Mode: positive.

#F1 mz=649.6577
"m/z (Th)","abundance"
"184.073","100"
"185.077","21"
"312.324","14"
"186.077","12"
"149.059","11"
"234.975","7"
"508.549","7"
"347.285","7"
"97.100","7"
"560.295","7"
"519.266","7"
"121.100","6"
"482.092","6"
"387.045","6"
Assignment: Small ions: 121.100 C9H13+, 97.100 C7H13+. Observed at 37.0 min.

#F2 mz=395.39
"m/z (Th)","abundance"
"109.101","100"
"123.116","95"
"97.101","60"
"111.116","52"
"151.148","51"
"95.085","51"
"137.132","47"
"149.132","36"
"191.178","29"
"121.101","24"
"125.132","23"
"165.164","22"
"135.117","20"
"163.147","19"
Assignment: Small ions: 165.164 C12H21+, 163.147 C12H19+, 151.148 C11H19+, 149.132 C11H17+, 137.132 C10H17+, 135.117 C10H15+, 125.132 C9H17+, 123.116 C9H15+, 121.101 C9H13+, 111.116 C8H15+, 109.101 C8H13+, 97.101 C7H13+, 95.085 C7H11+. Observed at 36.9 min.

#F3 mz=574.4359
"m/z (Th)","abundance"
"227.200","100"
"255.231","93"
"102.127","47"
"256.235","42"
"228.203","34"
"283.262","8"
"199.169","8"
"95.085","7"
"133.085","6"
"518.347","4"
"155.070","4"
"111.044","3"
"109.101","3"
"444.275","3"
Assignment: Small ions: 102.127 C6H16N+, 95.085 C7H11+. Observed at 36.7 min.

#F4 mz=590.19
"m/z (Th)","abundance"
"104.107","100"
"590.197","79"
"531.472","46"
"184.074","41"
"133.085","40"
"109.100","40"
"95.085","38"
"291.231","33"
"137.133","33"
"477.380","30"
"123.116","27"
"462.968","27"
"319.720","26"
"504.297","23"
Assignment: Small ions: 133.085 C6H13O3+, 123.116 C9H15+, 109.100 C8H13+, 104.107 C5H14NO+, 95.085 C7H11+. Possible markers: 133.085 (polyethylene glycol unit), 104.107 (choline). Observed at 36.5 min.

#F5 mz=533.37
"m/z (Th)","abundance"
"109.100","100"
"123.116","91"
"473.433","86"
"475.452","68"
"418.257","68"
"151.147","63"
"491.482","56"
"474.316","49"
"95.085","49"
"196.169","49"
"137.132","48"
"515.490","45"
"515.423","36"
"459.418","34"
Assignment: Small ions: 151.147 C11H19+, 137.132 C10H17+, 123.116 C9H15+, 109.100 C8H13+, 95.085 C7H11+. Observed at 37.0 min.

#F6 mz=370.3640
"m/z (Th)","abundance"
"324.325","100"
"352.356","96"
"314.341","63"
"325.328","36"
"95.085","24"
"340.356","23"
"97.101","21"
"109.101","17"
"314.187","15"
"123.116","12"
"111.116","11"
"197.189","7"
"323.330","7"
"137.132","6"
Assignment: Small ions: 137.132 C10H17+, 123.116 C9H15+, 111.116 C8H15+, 109.101 C8H13+, 97.101 C7H13+, 95.085 C7H11+. Observed at 35.4 min.

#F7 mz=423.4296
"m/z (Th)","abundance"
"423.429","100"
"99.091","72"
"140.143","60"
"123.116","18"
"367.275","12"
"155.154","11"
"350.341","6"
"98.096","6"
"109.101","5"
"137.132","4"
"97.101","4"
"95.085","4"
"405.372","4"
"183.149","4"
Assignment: Small ions: 155.154 C9H19N2+, 140.143 C9H18N+, 137.132 C10H17+, 123.116 C9H15+, 109.101 C8H13+, 99.091 C5H11N2+, 98.096 C6H12N+, 97.101 C7H13+, 95.085 C7H11+. Observed at 36.8 min.

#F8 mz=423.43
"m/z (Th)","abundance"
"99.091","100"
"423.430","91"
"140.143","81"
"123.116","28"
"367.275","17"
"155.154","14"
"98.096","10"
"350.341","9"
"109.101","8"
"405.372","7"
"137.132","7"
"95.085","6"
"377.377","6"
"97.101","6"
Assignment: Small ions: 155.154 C9H19N2+, 140.143 C9H18N+, 137.132 C10H17+, 123.116 C9H15+, 109.101 C8H13+, 99.091 C5H11N2+, 98.096 C6H12N+, 97.101 C7H13+, 95.085 C7H11+. Observed at 35.8 min.

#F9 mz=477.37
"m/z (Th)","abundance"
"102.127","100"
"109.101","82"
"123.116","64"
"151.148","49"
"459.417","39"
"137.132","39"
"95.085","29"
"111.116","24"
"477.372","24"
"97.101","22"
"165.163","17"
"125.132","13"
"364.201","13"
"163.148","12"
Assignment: Small ions: 165.163 C12H21+, 163.148 C12H19+, 151.148 C11H19+, 137.132 C10H17+, 125.132 C9H17+, 123.116 C9H15+, 111.116 C8H15+, 109.101 C8H13+, 102.127 C6H16N+, 97.101 C7H13+, 95.085 C7H11+. Observed at 36.3 min.

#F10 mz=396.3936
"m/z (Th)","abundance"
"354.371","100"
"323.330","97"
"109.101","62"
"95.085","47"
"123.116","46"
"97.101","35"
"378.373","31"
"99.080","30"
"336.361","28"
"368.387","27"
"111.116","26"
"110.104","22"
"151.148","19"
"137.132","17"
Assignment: Small ions: 151.148 C11H19+, 137.132 C10H17+, 123.116 C9H15+, 111.116 C8H15+, 109.101 C8H13+, 99.080 C6H11O+, 97.101 C7H13+, 95.085 C7H11+. Observed at 35.4 min.

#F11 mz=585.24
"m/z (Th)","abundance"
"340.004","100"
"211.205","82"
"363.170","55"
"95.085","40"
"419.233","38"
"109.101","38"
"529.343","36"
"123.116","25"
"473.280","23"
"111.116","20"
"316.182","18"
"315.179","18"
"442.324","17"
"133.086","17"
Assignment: Small ions: 133.086 C6H13O3+, 123.116 C9H15+, 111.116 C8H15+, 109.101 C8H13+, 95.085 C7H11+. Possible markers: 133.086 (polyethylene glycol unit). Observed at 36.0 min.

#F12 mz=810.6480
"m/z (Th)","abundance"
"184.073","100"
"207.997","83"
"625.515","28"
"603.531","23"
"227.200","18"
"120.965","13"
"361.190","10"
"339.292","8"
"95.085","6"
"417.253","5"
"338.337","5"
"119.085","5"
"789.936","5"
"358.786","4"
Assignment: Small ions: 119.085 C9H11+, 95.085 C7H11+. Observed at 35.3 min.

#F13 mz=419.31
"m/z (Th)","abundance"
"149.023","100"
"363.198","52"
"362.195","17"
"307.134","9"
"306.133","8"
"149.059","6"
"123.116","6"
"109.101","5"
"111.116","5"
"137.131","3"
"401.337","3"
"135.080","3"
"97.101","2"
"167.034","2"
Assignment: Small ions: 123.116 C9H15+, 109.101 C8H13+. Observed at 37.0 min.

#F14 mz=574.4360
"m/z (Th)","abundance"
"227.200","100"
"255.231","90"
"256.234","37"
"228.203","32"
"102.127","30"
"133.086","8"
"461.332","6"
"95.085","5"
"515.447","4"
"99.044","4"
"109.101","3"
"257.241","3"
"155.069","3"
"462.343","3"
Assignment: Small ions: 133.086 C6H13O3+, 102.127 C6H16N+, 95.085 C7H11+. Observed at 35.6 min.

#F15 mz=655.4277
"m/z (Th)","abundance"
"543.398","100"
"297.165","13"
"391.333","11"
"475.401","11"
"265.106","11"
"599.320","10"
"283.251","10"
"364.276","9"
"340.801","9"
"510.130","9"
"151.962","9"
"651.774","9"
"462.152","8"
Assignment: No annotation. Observed at 35.7 min.

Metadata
Species: Homo sapiens
MS platform: LTQ Orbitrap Velos
Preparation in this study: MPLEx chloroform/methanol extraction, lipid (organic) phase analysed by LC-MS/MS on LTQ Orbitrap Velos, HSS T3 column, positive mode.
Extract: MPLEx chloroform phase (lipids)
Material: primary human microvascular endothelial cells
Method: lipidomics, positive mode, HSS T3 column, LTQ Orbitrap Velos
Treatment: mock infection
Time: 12 h
Project: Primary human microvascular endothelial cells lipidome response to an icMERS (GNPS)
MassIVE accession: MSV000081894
